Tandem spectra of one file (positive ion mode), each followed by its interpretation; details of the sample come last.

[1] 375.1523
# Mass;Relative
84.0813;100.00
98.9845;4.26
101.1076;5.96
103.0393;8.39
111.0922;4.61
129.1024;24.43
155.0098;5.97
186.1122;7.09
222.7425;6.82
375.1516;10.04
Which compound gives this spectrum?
Candidate ion formulas, none certain: C17H24N2NaO6+ 0.55. The first would be C17H24N2O6 as [M+Na]+. Under C17H24N2NaO6+: main product ions: 186.1122 C9H16NO3+, 129.1024 C6H13N2O+, 111.0922 C6H11N2+, 103.0393 C4H7O3+, 101.1076 C5H13N2+, 84.0813 C5H10N+. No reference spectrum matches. Retention time: 268 s.

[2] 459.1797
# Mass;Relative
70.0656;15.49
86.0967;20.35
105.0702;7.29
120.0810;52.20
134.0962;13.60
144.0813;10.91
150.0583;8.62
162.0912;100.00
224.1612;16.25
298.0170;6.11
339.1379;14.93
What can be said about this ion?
By mass alone: 144.0813 C10H10N+, 134.0962 C9H12N+, 120.0810 C8H10N+, 105.0702 C8H9+, 86.0967 C5H12N+, 70.0656 C4H8N+. Often a marker: 120.0810 (phenylalanine immonium), 86.0967 (leucine or isoleucine immonium), 70.0656 (proline immonium); isomers are possible. Formula: undetermined. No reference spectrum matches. Retention time: 154 s.

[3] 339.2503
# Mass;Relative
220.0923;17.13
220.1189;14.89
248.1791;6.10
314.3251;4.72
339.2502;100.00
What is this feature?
The ion is C18H36NaO4+. This ion alone may not settle the call. Retention time: 359 s.

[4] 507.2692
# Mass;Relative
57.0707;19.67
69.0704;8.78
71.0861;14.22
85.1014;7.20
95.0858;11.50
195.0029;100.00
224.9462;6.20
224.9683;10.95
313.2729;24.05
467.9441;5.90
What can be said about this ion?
Likely the lipid LPG 16:0 (C22H45O9P, [M+Na]+). Estimated probability 0.84. Retention time: 496 s.
Fragment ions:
195.0029 = C3H9NaO6P+
95.0858 = C7H11+
85.1014 = C6H13+
71.0861 = C5H11+
69.0704 = C5H9+
57.0707 = C4H9+

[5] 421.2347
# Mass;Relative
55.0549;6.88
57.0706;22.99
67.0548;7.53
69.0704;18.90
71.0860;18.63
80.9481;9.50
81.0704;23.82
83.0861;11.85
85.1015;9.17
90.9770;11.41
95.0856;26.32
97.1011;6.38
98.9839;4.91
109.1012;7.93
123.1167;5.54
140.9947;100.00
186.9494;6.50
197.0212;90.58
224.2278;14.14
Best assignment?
Candidate ion formulas, none certain: C20H38O7P+ 0.52; C25H34NaO4+ 0.13. The first would be C20H37O7P as [M+H]+. Under C20H38O7P+: main product ions: 197.0212 C5H10O6P+, 140.9947 C2H6O5P+, 123.1167 C9H15+, 109.1012 C8H13+, 98.9839 H4O4P+, 97.1011 C7H13+, 95.0856 C7H11+, 85.1015 C6H13+, 83.0861 C6H11+, 81.0704 C6H9+, 71.0860 C5H11+, 69.0704 C5H9+, 67.0548 C5H7+, 57.0706 C4H9+, 55.0549 C4H7+. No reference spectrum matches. Retention time: 491 s.

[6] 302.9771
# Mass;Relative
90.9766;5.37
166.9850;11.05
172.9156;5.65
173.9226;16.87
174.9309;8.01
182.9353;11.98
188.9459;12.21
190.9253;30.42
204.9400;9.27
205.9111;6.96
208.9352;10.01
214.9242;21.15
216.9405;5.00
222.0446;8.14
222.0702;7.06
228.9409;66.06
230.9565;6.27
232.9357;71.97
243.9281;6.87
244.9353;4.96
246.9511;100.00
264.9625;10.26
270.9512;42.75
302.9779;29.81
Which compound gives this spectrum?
Precursor loses CH4O to 270.9512. Candidate ion formulas, none certain: C9H8ClN4O2S2+ 0.40. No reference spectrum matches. Retention time: 493 s.

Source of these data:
Organisms in the study include: Botrytis cinerea, Bacillus subtilis
Instrument: Q Exactive HF
Method: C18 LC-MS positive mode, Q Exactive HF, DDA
Title: Botrytis-Bacillus - Interaction
